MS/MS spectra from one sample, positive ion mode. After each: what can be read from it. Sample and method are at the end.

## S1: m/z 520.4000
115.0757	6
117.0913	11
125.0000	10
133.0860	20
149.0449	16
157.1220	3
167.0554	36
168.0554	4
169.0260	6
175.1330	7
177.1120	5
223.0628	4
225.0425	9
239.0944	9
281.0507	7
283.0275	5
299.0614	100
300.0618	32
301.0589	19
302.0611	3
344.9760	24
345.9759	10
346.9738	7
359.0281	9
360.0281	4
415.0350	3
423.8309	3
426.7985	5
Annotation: Likely siloxane background ion. Retention 25.6 min.

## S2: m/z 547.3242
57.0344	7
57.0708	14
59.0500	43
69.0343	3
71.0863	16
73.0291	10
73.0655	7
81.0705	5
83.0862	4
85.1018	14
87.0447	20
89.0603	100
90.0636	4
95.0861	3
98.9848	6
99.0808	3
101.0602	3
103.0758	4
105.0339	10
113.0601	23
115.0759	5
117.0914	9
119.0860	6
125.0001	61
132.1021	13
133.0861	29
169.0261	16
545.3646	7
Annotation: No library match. Formula: undetermined. Low-mass fragments fit 132.1021 C6H14NO2+, 119.0860 C9H11+, 117.0914 C6H13O2+, 113.0601 C6H9O2+, 89.0603 C4H9O2+, 87.0447 C4H7O2+, 85.1018 C6H13+, 73.0655 C4H9O+, 73.0291 C3H5O2+, 71.0863 C5H11+, 59.0500 C3H7O+. Retention 25.6 min.

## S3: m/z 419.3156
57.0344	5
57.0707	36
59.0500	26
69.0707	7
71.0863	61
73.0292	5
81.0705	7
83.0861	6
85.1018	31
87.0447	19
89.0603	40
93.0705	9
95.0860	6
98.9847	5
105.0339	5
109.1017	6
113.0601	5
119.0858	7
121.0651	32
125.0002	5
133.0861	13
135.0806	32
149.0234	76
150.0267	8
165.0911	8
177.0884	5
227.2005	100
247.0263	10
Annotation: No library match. Formula: undetermined. Low-mass fragments fit 121.0651 C8H9O+, 119.0858 C9H11+, 109.1017 C8H13+, 95.0860 C7H11+, 93.0705 C7H9+, 89.0603 C4H9O2+, 87.0447 C4H7O2+, 85.1018 C6H13+, 83.0861 C6H11+, 81.0705 C6H9+, 73.0292 C3H5O2+, 71.0863 C5H11+, 69.0707 C5H9+, 59.0500 C3H7O+. Retention 25.6 min.

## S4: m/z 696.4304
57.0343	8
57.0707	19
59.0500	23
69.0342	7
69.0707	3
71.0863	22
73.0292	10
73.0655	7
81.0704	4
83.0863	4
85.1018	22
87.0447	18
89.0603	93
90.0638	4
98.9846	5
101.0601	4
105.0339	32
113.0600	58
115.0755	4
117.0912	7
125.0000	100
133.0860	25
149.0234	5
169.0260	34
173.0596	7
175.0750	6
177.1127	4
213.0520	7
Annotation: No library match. Formula: undetermined. Low-mass fragments fit 117.0912 C6H13O2+, 113.0600 C6H9O2+, 89.0603 C4H9O2+, 87.0447 C4H7O2+, 85.1018 C6H13+, 73.0655 C4H9O+, 73.0292 C3H5O2+, 71.0863 C5H11+, 69.0342 C4H5O+, 59.0500 C3H7O+, 57.0343 C3H5O+. Retention 25.6 min.

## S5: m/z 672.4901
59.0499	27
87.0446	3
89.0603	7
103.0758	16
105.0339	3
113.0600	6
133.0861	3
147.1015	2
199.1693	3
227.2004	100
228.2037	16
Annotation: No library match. Formula: undetermined. Low-mass fragments fit 113.0600 C6H9O2+, 103.0758 C5H11O2+, 89.0603 C4H9O2+, 59.0499 C3H7O+. Retention 25.6 min.

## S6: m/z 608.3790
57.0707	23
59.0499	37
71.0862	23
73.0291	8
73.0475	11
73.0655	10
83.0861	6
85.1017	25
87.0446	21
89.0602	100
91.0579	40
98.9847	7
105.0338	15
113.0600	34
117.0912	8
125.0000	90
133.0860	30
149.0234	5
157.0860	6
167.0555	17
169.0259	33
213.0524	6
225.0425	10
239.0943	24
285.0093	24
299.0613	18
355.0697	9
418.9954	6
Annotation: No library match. Formula: undetermined. Low-mass fragments fit 117.0912 C6H13O2+, 113.0600 C6H9O2+, 89.0602 C4H9O2+, 87.0446 C4H7O2+, 85.1017 C6H13+, 83.0861 C6H11+, 73.0655 C4H9O+, 73.0291 C3H5O2+, 71.0862 C5H11+, 59.0499 C3H7O+, 57.0707 C4H9+. Retention 25.6 min.

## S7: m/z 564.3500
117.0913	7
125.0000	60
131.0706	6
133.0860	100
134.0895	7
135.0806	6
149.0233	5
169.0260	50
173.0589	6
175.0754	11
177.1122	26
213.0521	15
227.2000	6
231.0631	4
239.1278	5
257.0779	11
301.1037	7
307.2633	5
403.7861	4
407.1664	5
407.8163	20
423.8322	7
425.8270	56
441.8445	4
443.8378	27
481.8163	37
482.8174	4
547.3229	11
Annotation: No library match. Formula: undetermined. Low-mass fragments fit 131.0706 C6H11O3+, 117.0913 C6H13O2+. Retention 25.6 min.

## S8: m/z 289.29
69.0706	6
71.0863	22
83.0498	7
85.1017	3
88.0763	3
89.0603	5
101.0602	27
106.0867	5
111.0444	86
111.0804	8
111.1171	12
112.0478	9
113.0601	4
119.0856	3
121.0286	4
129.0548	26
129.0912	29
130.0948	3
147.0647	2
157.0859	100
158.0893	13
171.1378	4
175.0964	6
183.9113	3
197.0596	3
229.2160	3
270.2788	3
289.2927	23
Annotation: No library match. Formula: undetermined. Low-mass fragments fit 111.1171 C8H15+, 83.0498 C5H7O+, 71.0863 C5H11+, 69.0706 C5H9+. Retention 25.6 min.

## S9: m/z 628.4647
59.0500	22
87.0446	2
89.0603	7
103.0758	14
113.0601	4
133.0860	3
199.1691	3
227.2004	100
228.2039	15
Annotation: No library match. Formula: undetermined. Low-mass fragments fit 103.0758 C5H11O2+, 89.0603 C4H9O2+, 59.0500 C3H7O+. Retention 25.6 min.

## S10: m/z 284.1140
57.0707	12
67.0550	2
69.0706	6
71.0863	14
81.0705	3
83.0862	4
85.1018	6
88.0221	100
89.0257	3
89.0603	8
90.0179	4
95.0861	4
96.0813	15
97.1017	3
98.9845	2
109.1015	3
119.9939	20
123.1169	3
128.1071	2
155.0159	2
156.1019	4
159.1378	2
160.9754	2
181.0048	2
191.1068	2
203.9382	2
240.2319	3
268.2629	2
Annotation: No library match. Formula: undetermined. Low-mass fragments fit 96.0813 C6H10N+, 89.0603 C4H9O2+, 85.1018 C6H13+, 71.0863 C5H11+, 69.0706 C5H9+. Retention 25.7 min.

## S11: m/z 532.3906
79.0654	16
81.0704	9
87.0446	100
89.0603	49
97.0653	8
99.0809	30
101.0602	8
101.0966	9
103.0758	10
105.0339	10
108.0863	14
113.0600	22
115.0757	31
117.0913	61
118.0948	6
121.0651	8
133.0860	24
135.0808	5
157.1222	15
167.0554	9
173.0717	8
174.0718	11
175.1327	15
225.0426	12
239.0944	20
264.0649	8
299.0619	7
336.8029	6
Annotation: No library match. Formula: undetermined. Low-mass fragments fit 135.0808 C9H11O+, 121.0651 C8H9O+, 117.0913 C6H13O2+, 115.0757 C6H11O2+, 113.0600 C6H9O2+, 103.0758 C5H11O2+, 101.0966 C6H13O+, 101.0602 C5H9O2+, 99.0809 C6H11O+, 97.0653 C6H9O+, 89.0603 C4H9O2+, 87.0446 C4H7O2+, 81.0704 C6H9+. Retention 25.7 min.

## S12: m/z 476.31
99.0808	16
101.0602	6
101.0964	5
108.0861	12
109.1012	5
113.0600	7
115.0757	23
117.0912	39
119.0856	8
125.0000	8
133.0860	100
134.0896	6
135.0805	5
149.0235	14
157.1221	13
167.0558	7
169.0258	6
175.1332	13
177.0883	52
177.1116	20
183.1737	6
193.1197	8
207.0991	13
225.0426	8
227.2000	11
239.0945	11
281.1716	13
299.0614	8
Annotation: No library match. Formula: undetermined. Low-mass fragments fit 169.0258 C6H5N2O4+, 119.0856 C9H11+, 117.0912 C6H13O2+, 115.0757 C6H11O2+, 113.0600 C6H9O2+, 109.1012 C8H13+, 101.0964 C6H13O+, 101.0602 C5H9O2+, 99.0808 C6H11O+. Retention 25.7 min.

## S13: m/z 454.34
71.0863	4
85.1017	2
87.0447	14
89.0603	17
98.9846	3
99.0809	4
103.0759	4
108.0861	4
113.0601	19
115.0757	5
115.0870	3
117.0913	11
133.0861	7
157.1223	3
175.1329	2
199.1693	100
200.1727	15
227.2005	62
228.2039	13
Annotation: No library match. Formula: undetermined. Low-mass fragments fit 117.0913 C6H13O2+, 115.0757 C6H11O2+, 113.0601 C6H9O2+, 89.0603 C4H9O2+, 87.0447 C4H7O2+. Retention 25.7 min.

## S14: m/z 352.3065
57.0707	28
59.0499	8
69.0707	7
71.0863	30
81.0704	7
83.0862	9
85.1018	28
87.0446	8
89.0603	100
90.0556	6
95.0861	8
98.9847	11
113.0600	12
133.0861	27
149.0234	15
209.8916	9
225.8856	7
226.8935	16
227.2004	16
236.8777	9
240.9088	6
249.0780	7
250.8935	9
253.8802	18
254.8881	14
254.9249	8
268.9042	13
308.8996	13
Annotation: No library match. Formula: undetermined. Low-mass fragments fit 113.0600 C6H9O2+, 95.0861 C7H11+, 90.0556 C3H8NO2+, 89.0603 C4H9O2+, 87.0446 C4H7O2+, 85.1018 C6H13+, 83.0862 C6H11+, 81.0704 C6H9+, 71.0863 C5H11+, 69.0707 C5H9+, 59.0499 C3H7O+, 57.0707 C4H9+. Retention 25.7 min.

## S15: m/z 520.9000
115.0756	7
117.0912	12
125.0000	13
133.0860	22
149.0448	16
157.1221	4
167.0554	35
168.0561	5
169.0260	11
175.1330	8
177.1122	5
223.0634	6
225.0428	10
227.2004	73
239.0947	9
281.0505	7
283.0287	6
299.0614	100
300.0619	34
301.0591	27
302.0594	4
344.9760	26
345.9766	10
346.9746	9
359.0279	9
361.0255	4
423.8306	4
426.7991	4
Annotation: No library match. Formula: undetermined. Low-mass fragments fit 117.0912 C6H13O2+, 115.0756 C6H11O2+. Retention 25.7 min.

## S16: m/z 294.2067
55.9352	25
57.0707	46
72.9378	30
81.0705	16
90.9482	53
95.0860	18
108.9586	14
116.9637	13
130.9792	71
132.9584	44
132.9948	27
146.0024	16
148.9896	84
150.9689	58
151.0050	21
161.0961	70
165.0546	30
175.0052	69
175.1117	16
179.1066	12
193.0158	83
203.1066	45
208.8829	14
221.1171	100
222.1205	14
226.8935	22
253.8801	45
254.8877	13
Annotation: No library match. Formula: undetermined. Low-mass fragments fit 95.0860 C7H11+, 81.0705 C6H9+, 57.0707 C4H9+. Retention 25.7 min.

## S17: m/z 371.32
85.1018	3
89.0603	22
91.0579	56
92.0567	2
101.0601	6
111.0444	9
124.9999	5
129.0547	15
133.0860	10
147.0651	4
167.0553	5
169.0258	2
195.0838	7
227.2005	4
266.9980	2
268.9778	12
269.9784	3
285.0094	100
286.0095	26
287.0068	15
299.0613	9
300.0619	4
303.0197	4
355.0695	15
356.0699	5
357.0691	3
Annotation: Likely siloxane background ion. Retention 25.7 min.

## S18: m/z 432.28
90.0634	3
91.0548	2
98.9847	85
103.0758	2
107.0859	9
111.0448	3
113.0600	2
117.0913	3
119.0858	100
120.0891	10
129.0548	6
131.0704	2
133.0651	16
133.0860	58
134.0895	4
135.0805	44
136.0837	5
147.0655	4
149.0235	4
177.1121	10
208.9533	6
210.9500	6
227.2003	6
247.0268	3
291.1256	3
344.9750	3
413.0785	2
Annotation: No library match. Formula: undetermined. Low-mass fragments fit 133.0651 C9H9O+, 129.0548 C6H9O3+, 119.0858 C9H11+, 107.0859 C8H11+. Retention 25.7 min.

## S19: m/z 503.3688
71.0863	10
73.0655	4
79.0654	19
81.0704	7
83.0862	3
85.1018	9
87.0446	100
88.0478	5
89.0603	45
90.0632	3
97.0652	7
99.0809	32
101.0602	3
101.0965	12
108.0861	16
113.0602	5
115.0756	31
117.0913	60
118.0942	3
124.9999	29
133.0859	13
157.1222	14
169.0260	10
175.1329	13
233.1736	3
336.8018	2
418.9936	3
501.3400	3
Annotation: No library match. Formula: undetermined. Low-mass fragments fit 117.0913 C6H13O2+, 115.0756 C6H11O2+, 101.0965 C6H13O+, 99.0809 C6H11O+, 97.0652 C6H9O+, 89.0603 C4H9O2+, 87.0446 C4H7O2+, 85.1018 C6H13+, 81.0704 C6H9+, 71.0863 C5H11+. Retention 25.7 min.

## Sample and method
Source: Theonella swinhoei
Mass spectrometer: Q Exactive
Strain: yellow chemotype
Material: whole sponge
Project: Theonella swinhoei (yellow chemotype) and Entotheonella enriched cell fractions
